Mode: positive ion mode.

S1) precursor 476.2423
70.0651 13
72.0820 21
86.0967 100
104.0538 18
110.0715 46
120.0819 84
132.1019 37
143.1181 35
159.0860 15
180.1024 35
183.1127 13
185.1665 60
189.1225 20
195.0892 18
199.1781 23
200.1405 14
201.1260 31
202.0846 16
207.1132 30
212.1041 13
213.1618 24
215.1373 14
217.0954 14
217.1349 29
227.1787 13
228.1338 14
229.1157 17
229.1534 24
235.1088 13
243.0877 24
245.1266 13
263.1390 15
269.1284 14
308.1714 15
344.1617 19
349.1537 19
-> Fragments with one fitting formula: 120.0819 C8H10N+, 86.0967 C5H12N+, 72.0820 C4H10N+, 70.0651 C4H8N+. Commonly read as 120.0819 (phenylalanine immonium), 86.0967 (leucine or isoleucine immonium), though other structures fit. No confident formula. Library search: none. RT = 4.0 min

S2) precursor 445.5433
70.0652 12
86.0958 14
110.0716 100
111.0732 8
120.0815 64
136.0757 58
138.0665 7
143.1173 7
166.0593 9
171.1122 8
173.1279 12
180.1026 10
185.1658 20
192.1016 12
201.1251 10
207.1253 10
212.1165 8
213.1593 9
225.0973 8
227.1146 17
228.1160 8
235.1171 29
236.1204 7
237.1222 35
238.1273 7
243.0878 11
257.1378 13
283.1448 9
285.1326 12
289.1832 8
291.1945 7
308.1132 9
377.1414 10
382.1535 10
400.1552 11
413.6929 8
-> Fragments with one fitting formula: 120.0815 C8H10N+, 86.0958 C5H12N+, 70.0652 C4H8N+. Commonly read as 120.0815 (phenylalanine immonium), though other structures fit. No confident formula. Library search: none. RT = 4.0 min

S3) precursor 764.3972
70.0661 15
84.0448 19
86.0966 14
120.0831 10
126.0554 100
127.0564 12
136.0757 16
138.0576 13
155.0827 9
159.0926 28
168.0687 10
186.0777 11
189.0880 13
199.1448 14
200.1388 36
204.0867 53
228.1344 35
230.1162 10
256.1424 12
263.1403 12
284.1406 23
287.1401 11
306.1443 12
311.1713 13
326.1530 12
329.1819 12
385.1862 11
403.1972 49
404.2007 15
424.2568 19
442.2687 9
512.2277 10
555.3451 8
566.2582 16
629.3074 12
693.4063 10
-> Fragments with one fitting formula: 86.0966 C5H12N+, 84.0448 C4H6NO+, 70.0661 C4H8N+. Commonly read as 84.0448 (glutamate or glutamine fragment), though other structures fit. No confident formula. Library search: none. RT = 4.1 min

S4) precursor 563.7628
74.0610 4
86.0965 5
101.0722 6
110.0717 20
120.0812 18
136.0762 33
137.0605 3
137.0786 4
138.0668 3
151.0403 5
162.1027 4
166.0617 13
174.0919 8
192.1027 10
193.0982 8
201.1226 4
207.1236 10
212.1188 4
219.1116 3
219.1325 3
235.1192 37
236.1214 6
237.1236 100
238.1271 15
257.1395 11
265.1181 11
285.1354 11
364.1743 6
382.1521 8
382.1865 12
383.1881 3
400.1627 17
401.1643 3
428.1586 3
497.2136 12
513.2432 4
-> Fragments with one fitting formula: 120.0812 C8H10N+, 101.0722 C4H9N2O+, 86.0965 C5H12N+. Commonly read as 120.0812 (phenylalanine immonium), though other structures fit. No confident formula. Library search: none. RT = 4.1 min

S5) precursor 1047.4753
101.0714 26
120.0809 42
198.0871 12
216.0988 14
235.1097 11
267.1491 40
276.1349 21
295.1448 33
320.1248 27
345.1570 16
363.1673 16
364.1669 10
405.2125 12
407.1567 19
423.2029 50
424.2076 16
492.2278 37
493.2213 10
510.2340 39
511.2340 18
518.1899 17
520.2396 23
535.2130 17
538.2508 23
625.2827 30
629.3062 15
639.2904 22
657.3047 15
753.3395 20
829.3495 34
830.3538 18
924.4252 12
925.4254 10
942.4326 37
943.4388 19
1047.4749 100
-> Fragments with one fitting formula: 120.0809 C8H10N+, 101.0714 C4H9N2O+. Commonly read as 120.0809 (phenylalanine immonium), though other structures fit. No confident formula. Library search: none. RT = 4.2 min

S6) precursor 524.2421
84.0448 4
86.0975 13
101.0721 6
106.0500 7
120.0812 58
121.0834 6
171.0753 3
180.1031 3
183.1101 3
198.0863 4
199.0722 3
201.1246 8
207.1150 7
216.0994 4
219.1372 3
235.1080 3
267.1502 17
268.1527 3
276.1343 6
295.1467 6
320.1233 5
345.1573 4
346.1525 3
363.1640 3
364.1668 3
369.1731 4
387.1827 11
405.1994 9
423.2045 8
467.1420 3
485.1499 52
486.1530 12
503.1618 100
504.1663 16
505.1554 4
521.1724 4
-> Fragments with one fitting formula: 120.0812 C8H10N+, 106.0500 C3H8NO3+, 101.0721 C4H9N2O+, 86.0975 C5H12N+. Commonly read as 120.0812 (phenylalanine immonium), though other structures fit. No confident formula. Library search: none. RT = 4.2 min

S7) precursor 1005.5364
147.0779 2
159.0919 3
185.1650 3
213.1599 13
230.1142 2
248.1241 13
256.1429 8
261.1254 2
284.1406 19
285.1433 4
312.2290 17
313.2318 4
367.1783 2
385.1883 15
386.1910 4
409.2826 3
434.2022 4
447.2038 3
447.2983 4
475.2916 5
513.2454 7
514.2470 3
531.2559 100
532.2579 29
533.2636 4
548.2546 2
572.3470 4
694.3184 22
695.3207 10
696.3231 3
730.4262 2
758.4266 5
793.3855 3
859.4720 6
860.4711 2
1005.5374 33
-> Best ion formula, uncertain: C50H73N10O12+. RT = 4.2 min

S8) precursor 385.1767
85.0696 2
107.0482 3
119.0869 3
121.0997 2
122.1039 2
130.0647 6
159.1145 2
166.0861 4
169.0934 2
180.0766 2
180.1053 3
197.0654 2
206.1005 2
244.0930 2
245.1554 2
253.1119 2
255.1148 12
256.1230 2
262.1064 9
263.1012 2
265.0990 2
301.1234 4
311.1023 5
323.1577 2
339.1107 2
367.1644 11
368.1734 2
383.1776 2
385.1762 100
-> Ion C21H25N2O5+, likely [M+H]+ of C21H24N2O5; structure open. (p = 0.71). RT = 4.5 min.
Fragment ions: 119.0869 C9H11+ | 130.0647 C9H8N+ | 166.0861 C9H12NO2+ | 245.1554 C16H21O2+ | 253.1119 C16H15NO2+• | 255.1148 C15H15N2O2+ | 256.1230 C15H16N2O2+• | 265.0990 C16H13N2O2+ | 311.1023 C17H15N2O4+ loss of C4H10O | 339.1107 C19H17NO5+• | 367.1644 C21H23N2O4+ loss of H2O | 368.1734 C21H24N2O4+• | 385.1762 precursor

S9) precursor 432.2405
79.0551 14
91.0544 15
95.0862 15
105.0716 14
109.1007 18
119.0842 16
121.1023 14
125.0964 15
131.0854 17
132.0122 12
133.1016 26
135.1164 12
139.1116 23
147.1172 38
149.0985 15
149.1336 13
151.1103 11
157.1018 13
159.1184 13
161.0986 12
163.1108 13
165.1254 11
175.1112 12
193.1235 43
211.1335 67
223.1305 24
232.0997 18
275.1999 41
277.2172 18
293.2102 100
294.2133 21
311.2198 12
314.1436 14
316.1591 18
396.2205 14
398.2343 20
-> Best ion formula, uncertain: C21H38NO6S+. (p = 0.65). RT = 4.6 min.
Fragment ions: 79.0551 C6H7+ | 91.0544 C7H7+ | 95.0862 C7H11+ | 109.1007 C8H13+ | 121.1023 C9H13+ | 125.0964 C8H13O+ | 131.0854 C10H11+ | 132.0122 C4H6NO2S+ | 133.1016 C10H13+ | 135.1164 C10H15+ | 139.1116 C9H15O+ | 147.1172 C11H15+ | 149.1336 C11H17+ | 157.1018 C12H13+ | 159.1184 C12H15+ | 175.1112 C12H15O+ | 193.1235 C12H17O2+ | 211.1335 C12H19O3+ | 232.0997 C10H18NO3S+ | 275.1999 C18H27O2+ | 277.2172 C18H29O2+ | 293.2102 C18H29O3+ | 314.1436 C15H24NO4S+ | 316.1591 C15H26NO4S+ | 396.2205 C21H34NO4S+ loss of 2 H2O

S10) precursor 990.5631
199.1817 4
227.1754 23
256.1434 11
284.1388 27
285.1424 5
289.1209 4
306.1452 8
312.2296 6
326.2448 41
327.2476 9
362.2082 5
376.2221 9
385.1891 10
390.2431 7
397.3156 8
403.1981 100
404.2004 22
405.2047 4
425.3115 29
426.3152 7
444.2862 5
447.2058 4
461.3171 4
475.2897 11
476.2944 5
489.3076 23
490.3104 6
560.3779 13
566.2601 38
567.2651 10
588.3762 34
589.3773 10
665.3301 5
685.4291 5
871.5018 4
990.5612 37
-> Best ion formula, uncertain: C51H76N9O11+. (p = 0.67). RT = 4.6 min.
Fragment ions: 199.1817 C11H23N2O+ | 227.1754 C12H23N2O2+ | 312.2296 C16H30N3O3+ | 326.2448 C17H32N3O3+ | 397.3156 C16H41N6O5+ | 990.5612 precursor

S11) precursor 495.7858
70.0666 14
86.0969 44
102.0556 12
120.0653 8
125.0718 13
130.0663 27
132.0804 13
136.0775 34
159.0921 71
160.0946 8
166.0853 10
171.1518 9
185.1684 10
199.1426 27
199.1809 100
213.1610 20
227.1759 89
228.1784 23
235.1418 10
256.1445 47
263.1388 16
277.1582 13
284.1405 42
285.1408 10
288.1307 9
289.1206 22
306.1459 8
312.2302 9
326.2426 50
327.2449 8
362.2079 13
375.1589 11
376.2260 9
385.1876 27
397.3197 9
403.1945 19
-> Fragments with one fitting formula: 159.0921 C10H11N2+, 130.0663 C9H8N+, 125.0718 C6H9N2O+, 120.0653 C4H10NO3+, 102.0556 C4H8NO2+, 86.0969 C5H12N+. Commonly read as 159.0921 (tryptophan immonium), 130.0663 (indole methylene), 86.0969 (leucine or isoleucine immonium), though other structures fit. No confident formula. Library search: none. RT = 4.6 min

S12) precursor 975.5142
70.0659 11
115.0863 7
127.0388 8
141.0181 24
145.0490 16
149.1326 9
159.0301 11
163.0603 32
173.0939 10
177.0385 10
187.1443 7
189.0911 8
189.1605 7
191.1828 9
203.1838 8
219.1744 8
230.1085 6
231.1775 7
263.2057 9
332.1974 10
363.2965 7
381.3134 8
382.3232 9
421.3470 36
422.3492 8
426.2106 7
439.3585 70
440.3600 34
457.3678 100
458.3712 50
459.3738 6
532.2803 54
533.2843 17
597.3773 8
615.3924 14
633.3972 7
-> Fragments with one fitting formula: 149.1326 C11H17+, 115.0863 C5H11N2O+, 70.0659 C4H8N+. No confident formula. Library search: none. RT = 4.7 min

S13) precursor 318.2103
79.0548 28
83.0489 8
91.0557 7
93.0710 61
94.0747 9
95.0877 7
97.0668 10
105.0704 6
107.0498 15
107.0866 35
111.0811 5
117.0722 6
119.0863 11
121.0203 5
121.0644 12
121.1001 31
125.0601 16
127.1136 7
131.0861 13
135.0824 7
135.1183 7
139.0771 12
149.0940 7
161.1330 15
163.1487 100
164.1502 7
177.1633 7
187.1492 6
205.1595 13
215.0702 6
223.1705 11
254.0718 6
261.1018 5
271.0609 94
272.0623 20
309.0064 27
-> Fragments with one fitting formula: 107.0866 C8H11+, 107.0498 C7H7O+, 105.0704 C8H9+, 93.0710 C7H9+, 79.0548 C6H7+. No confident formula. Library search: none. RT = 4.8 min

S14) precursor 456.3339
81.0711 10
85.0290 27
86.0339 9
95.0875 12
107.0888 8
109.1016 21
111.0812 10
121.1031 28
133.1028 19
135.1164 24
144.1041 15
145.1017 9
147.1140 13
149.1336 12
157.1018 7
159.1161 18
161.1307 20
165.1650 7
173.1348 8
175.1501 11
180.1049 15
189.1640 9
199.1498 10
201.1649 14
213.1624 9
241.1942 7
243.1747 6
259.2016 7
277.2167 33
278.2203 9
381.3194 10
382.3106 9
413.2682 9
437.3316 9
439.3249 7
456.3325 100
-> Best ion formula, uncertain: C25H46NO6+. This scan alone may not settle the call. RT = 5.7 min

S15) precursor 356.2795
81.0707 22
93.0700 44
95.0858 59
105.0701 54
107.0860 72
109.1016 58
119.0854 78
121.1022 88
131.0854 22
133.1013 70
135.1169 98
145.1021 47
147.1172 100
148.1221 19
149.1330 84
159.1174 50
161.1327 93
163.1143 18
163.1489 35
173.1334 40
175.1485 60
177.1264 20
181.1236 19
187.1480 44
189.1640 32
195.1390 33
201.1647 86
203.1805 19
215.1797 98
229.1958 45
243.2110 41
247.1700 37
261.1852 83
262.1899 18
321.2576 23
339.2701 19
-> Tentatively the lipid CAR 13:1 (C20H38NO4, [M]+). This scan alone may not settle the call. (p = 0.67). RT = 5.9 min.
Fragment ions: 81.0707 C6H9+ | 93.0700 C7H9+ | 95.0858 C7H11+ | 105.0701 C8H9+ | 107.0860 C8H11+ | 109.1016 C8H13+ | 119.0854 C9H11+ | 121.1022 C9H13+ | 131.0854 C10H11+ | 133.1013 C10H13+ | 135.1169 C10H15+ | 145.1021 C11H13+ | 147.1172 C11H15+ | 149.1330 C11H17+ | 159.1174 C12H15+ | 161.1327 C12H17+ | 163.1489 C12H19+ | 173.1334 C13H17+ | 175.1485 C13H19+ | 181.1236 C11H17O2+ | 187.1480 C14H19+ | 189.1640 C14H21+ | 195.1390 C12H19O2+ | 229.1958 C17H25+ | 243.2110 C18H27+ | 261.1852 C17H25O2+ loss of C3H13NO2

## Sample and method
Organism or sample type: Acinonyx jubatus
Instrument: maXis
Sample metadata: method: C18 positive ESI maXis; health: healthy; time: Pre-transition; material: feces; treatment: diet change to new meat diet
Dataset: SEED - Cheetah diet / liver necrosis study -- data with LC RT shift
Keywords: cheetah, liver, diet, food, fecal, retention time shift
